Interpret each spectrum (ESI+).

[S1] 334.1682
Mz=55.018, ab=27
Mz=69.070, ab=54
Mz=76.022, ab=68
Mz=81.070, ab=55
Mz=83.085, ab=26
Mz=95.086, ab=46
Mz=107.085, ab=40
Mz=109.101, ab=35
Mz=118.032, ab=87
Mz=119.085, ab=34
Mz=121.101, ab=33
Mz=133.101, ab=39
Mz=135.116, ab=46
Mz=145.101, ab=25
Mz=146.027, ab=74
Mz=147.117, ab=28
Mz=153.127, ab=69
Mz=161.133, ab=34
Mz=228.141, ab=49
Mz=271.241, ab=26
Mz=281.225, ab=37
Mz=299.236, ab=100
Likely formula C15H27NO5S ([M+H]+, ion C15H28NO5S+). This scan alone may not settle the call. Retention 4.7 min.
Annotated peaks: 55.018 = C3H3O+; 69.070 = C5H9+; 76.022 = C2H6NS+; 81.070 = C6H9+; 83.085 = C6H11+; 95.086 = C7H11+; 107.085 = C8H11+; 109.101 = C8H13+; 118.032 = C4H8NOS+; 119.085 = C9H11+; 121.101 = C9H13+; 133.101 = C10H13+; 135.116 = C10H15+ (C5H13NO5S lost); 145.101 = C11H13+ (C4H15NO5S lost); 146.027 = C5H8NO2S+ (C10H20O3 lost); 147.117 = C11H15+ (C4H13NO5S lost); 153.127 = C10H17O+ (C5H11NO4S lost); 161.133 = C12H17+ (C3H11NO5S lost); 228.141 = C12H22NOS+ (C3H6O4 lost)
Structure candidates for C15H27NO5S [M+H]+, most likely first: 10% CCCCCCCC(CC(=O)O)SCC(NC(C)=O)C(=O)O (in silico); 3% CCCCCCCC(O)CC(=O)SCC(NC(C)=O)C(=O)O (in silico); 87% something else

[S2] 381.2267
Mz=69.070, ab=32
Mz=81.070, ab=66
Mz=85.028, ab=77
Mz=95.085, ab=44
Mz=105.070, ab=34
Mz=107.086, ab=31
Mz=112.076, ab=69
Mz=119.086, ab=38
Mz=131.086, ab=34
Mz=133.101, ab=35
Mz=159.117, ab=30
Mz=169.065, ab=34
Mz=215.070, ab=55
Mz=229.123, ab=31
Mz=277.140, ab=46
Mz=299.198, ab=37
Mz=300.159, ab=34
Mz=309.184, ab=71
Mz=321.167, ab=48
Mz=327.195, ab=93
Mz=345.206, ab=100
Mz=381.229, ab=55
Losses from the precursor: 2 H2O to 345.206, 3 H2O to 327.195. By mass alone: 159.117 C12H15+, 133.101 C10H13+, 131.086 C10H11+, 119.086 C9H11+, 107.086 C8H11+, 105.070 C8H9+, 95.085 C7H11+, 85.028 C4H5O2+, 81.070 C6H9+, 69.070 C5H9+. Retention 4.4 min.

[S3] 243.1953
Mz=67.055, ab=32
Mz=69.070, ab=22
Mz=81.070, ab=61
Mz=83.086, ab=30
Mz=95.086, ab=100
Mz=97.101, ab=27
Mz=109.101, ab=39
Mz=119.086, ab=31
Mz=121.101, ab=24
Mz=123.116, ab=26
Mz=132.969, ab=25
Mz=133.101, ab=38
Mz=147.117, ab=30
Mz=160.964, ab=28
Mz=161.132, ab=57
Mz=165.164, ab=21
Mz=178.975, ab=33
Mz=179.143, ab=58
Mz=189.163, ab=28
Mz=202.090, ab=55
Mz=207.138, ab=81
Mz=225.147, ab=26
Likely formula C14H26O3 ([M+H]+, ion C14H27O3+). Retention 4.6 min.
Annotated peaks: 67.055 = C5H7+ (C9H20O3 lost); 69.070 = C5H9+ (C9H18O3 lost); 81.070 = C6H9+ (C8H18O3 lost); 83.086 = C6H11+ (C8H16O3 lost); 95.086 = C7H11+ (C7H16O3 lost); 97.101 = C7H13+ (C7H14O3 lost); 109.101 = C8H13+ (C6H14O3 lost); 119.086 = C9H11+ (C5H16O3 lost); 121.101 = C9H13+ (C5H14O3 lost); 123.116 = C9H15+ (C5H12O3 lost); 133.101 = C10H13+ (C4H14O3 lost); 147.117 = C11H15+ (C3H12O3 lost); 161.132 = C12H17+ (C2H10O3 lost); 165.164 = C12H21+ (C2H6O3 lost); 179.143 = C12H19O+ (C2H8O2 lost); 189.163 = C14H21+ (3 H2O lost)

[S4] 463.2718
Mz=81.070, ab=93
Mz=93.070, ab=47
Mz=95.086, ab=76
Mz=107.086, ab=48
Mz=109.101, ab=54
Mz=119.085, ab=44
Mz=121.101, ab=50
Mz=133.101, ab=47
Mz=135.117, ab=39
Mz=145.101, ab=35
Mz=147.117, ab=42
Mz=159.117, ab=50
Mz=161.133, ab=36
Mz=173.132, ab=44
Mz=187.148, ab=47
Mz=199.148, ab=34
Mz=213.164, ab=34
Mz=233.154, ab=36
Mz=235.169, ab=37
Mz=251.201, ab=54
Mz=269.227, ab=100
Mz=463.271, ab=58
Ion formula probably C26H39O7+. Retention 4.4 min.
Annotated peaks: 81.070 = C6H9+; 93.070 = C7H9+; 95.086 = C7H11+; 107.086 = C8H11+; 109.101 = C8H13+; 119.085 = C9H11+; 121.101 = C9H13+; 133.101 = C10H13+; 135.117 = C10H15+; 145.101 = C11H13+; 147.117 = C11H15+; 159.117 = C12H15+; 161.133 = C12H17+; 173.132 = C13H17+; 187.148 = C14H19+; 199.148 = C15H19+; 213.164 = C16H21+; 233.154 = C15H21O2+; 235.169 = C15H23O2+; 251.201 = C16H27O2+; 269.227 = C20H29+ (C6H10O7 lost); 463.271 = C26H39O7+ (precursor)

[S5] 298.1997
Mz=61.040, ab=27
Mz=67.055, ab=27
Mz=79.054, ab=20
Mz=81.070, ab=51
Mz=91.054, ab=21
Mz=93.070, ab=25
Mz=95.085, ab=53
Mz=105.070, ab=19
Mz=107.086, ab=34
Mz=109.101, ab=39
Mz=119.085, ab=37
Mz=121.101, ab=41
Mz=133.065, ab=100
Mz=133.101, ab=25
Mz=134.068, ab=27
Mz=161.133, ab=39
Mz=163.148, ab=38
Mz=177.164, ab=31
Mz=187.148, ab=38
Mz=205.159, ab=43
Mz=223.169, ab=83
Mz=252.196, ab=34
Candidate ion formulas, none certain: C16H28NO4+ (score 0.68, explains 92%). The first would be C16H27NO4 as [M+H]+. Assuming C16H28NO4+: main product ions: 252.196 C15H26NO2+, 223.169 C14H23O2+, 205.159 C14H21O+, 187.148 C14H19+, 177.164 C13H21+, 163.148 C12H19+, 161.133 C12H17+, 133.101 C10H13+, 133.065 C9H9O+, 121.101 C9H13+, 119.085 C9H11+, 109.101 C8H13+, 107.086 C8H11+, 105.070 C8H9+, 95.085 C7H11+, 93.070 C7H9+, 91.054 C7H7+, 81.070 C6H9+, 79.054 C6H7+, 67.055 C5H7+. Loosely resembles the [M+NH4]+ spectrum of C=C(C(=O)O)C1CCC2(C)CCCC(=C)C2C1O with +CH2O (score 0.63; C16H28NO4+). Retention 4.6 min.

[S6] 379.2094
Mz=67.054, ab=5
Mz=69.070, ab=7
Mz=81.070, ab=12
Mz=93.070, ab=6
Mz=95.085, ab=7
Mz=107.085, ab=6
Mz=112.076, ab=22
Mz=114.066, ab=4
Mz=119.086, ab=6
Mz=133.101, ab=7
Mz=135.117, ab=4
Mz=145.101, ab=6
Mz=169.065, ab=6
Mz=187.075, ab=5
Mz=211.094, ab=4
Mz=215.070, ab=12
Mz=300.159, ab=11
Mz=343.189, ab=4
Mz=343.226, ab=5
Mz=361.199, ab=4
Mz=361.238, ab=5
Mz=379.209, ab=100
Losses from the precursor: H2O to 361.199, 2 H2O to 343.189. By mass alone: 145.101 C11H13+, 135.117 C10H15+, 133.101 C10H13+, 119.086 C9H11+, 114.066 C4H8N3O+, 112.076 C6H10NO+, 107.085 C8H11+, 95.085 C7H11+, 93.070 C7H9+, 81.070 C6H9+, 69.070 C5H9+, 67.054 C5H7+. Candidate ion formulas, none certain: C17H27N6O4+ (score 0.09, explains 91%). Retention 4.6 min.

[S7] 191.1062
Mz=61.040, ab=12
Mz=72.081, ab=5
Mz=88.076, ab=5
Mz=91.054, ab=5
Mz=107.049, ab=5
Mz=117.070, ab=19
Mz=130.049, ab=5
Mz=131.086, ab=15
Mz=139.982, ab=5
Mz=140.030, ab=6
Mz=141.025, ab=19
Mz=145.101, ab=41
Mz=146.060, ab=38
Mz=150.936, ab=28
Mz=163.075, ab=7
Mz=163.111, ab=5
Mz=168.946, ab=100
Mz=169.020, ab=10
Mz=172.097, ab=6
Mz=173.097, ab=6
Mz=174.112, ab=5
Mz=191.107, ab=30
Ion formula probably C12H15O2+. Much of the strong signal is not assigned to this ion. Retention 5.1 min.

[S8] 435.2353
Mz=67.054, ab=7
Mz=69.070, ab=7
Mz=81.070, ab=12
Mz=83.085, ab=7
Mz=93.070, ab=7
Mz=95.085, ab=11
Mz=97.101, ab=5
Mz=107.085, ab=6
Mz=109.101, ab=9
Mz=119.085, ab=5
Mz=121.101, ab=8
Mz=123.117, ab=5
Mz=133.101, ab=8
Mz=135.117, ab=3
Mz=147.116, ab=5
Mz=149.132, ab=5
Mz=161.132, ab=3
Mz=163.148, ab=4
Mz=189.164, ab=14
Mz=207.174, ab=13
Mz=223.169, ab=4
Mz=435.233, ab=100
Ion formula probably C22H36NaO7+. Retention 4.7 min.
Annotated peaks: 67.054 = C5H7+; 69.070 = C5H9+; 81.070 = C6H9+; 83.085 = C6H11+; 93.070 = C7H9+; 95.085 = C7H11+; 97.101 = C7H13+; 107.085 = C8H11+; 109.101 = C8H13+; 119.085 = C9H11+; 121.101 = C9H13+; 123.117 = C9H15+; 133.101 = C10H13+; 135.117 = C10H15+; 147.116 = C11H15+; 149.132 = C11H17+; 161.132 = C12H17+; 163.148 = C12H19+; 189.164 = C14H21+; 207.174 = C14H23O+; 223.169 = C14H23O2+; 435.233 = C22H36NaO7+ (precursor)

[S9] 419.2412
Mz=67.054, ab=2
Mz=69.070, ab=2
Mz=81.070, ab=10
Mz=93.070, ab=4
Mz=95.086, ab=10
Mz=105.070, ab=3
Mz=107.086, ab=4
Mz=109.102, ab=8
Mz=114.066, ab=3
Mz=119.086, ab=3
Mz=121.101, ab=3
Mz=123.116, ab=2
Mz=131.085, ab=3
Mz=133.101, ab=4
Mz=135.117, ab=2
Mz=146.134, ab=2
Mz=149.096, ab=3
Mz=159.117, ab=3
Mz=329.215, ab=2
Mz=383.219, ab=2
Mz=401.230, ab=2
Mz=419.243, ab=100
Ion formula probably C22H36NaO6+. Another ion of the same compound would help confirm this. Retention 4.9 min.
Annotated peaks: 67.054 = C5H7+; 69.070 = C5H9+; 81.070 = C6H9+; 93.070 = C7H9+; 95.086 = C7H11+; 105.070 = C8H9+; 107.086 = C8H11+; 109.102 = C8H13+; 119.086 = C9H11+; 121.101 = C9H13+; 123.116 = C9H15+; 131.085 = C10H11+; 133.101 = C10H13+; 135.117 = C10H15+; 149.096 = C10H13O+; 159.117 = C12H15+; 401.230 = C22H34NaO5+ (H2O lost); 419.243 = C22H36NaO6+ (precursor)

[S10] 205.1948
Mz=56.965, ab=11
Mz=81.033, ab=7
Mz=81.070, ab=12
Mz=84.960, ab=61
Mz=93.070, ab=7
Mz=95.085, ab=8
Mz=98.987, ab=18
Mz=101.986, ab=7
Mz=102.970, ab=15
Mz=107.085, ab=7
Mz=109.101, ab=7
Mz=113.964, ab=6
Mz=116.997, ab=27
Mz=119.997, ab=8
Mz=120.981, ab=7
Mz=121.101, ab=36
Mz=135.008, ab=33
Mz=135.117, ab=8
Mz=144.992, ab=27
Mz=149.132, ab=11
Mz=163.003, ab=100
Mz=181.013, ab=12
Ion formula C15H25+; adduct and structure open. Much of the strong signal is not assigned to this ion. Retention 5.3 min.

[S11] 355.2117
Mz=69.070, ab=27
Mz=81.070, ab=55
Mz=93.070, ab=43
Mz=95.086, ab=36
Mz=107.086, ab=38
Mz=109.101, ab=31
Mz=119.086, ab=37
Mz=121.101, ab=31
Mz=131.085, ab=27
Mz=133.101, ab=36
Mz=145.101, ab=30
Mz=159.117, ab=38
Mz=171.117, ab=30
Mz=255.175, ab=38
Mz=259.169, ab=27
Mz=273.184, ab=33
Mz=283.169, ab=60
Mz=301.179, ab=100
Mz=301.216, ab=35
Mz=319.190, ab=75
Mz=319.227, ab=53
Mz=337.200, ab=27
Ion formula probably C19H31O6+. This scan alone may not settle the call. Retention 4.6 min.
Annotated peaks: 69.070 = C5H9+; 81.070 = C6H9+; 93.070 = C7H9+; 95.086 = C7H11+; 107.086 = C8H11+; 109.101 = C8H13+; 119.086 = C9H11+; 121.101 = C9H13+; 131.085 = C10H11+; 133.101 = C10H13+; 145.101 = C11H13+; 159.117 = C12H15+ (C7H16O6 lost); 171.117 = C13H15+ (C6H16O6 lost); 255.175 = C18H23O+ (CH8O5 lost); 259.169 = C17H23O2+ (C2H8O4 lost); 273.184 = C18H25O2+ (CH6O4 lost); 283.169 = C19H23O2+ (H8O4 lost); 301.179 = C19H25O3+ (3 H2O lost); 319.190 = C19H27O4+ (2 H2O lost); 337.200 = C19H29O5+ (H2O lost)

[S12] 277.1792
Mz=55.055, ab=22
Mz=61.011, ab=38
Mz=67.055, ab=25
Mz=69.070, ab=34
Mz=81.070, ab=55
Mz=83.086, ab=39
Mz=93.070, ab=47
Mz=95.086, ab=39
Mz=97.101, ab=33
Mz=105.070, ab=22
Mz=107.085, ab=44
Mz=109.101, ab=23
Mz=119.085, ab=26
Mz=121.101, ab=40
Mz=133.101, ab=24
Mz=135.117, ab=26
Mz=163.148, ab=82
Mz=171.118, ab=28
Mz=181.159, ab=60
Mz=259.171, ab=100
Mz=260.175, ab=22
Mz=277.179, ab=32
Ion formula probably C17H25O3+. Retention 4.7 min.
Annotated peaks: 55.055 = C4H7+; 67.055 = C5H7+; 69.070 = C5H9+; 81.070 = C6H9+ (C11H16O3 lost); 83.086 = C6H11+ (C11H14O3 lost); 93.070 = C7H9+ (C10H16O3 lost); 95.086 = C7H11+ (C10H14O3 lost); 97.101 = C7H13+ (C10H12O3 lost); 105.070 = C8H9+ (C9H16O3 lost); 107.085 = C8H11+ (C9H14O3 lost); 109.101 = C8H13+ (C9H12O3 lost); 119.085 = C9H11+ (C8H14O3 lost); 121.101 = C9H13+ (C8H12O3 lost); 133.101 = C10H13+ (C7H12O3 lost); 135.117 = C10H15+ (C7H10O3 lost); 163.148 = C12H19+ (C5H6O3 lost); 181.159 = C12H21O+ (C5H4O2 lost); 277.179 = C17H25O3+ (precursor)

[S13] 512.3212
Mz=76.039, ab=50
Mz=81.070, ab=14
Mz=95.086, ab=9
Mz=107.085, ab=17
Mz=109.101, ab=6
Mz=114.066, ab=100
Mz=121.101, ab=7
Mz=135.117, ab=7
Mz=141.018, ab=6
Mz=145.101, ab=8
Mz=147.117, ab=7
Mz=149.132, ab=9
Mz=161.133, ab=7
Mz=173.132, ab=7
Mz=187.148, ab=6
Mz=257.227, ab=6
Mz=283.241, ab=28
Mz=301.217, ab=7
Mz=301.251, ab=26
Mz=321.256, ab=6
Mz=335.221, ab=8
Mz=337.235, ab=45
Ion formula C27H46NO8+; adduct and structure open. This scan alone may not settle the call. Retention 5.0 min.

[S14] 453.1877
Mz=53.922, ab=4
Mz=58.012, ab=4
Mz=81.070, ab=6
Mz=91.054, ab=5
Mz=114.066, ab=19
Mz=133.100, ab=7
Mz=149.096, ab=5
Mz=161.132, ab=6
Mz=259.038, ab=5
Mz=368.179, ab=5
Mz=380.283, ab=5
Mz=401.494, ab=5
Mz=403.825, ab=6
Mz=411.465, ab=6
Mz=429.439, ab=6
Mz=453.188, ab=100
Ion formula C24H30NaO7+; adduct and structure open. Another ion of the same compound would help confirm this. Retention 5.2 min.

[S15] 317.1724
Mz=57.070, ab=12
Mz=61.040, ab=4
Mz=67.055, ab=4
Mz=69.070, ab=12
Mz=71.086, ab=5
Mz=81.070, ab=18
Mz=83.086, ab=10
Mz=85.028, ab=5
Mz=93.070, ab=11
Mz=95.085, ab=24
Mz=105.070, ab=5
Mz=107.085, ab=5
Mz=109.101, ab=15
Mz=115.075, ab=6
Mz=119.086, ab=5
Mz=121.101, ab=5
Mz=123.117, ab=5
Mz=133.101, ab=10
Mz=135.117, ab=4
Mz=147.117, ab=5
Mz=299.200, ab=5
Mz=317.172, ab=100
Likely formula C17H26O4 ([M+Na]+, ion C17H26NaO4+). Retention 5.1 min.
Annotated peaks: 57.070 = C4H9+; 67.055 = C5H7+; 69.070 = C5H9+; 71.086 = C5H11+; 81.070 = C6H9+; 83.086 = C6H11+; 85.028 = C4H5O2+; 93.070 = C7H9+; 95.085 = C7H11+; 105.070 = C8H9+; 107.085 = C8H11+; 109.101 = C8H13+; 115.075 = C6H11O2+; 119.086 = C9H11+ (C8H15NaO4 lost); 121.101 = C9H13+ (C8H13NaO4 lost); 123.117 = C9H15+ (C8H11NaO4 lost); 133.101 = C10H13+ (C7H13NaO4 lost); 135.117 = C10H15+ (C7H11NaO4 lost); 147.117 = C11H15+ (C6H11NaO4 lost); 317.172 = C17H26NaO4+ (precursor)
Structure candidates for C17H26O4 [M+Na]+, most likely first: 18% Embelin, CCCCCCCCCCCC1=C(O)C(=O)C=C(O)C1=O; 82% something else

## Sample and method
Organism or sample type: Homo sapiens
Instrument: Q Exactive
Sample: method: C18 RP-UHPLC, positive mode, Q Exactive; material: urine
Study: IIN - Seed Urine Data
Repository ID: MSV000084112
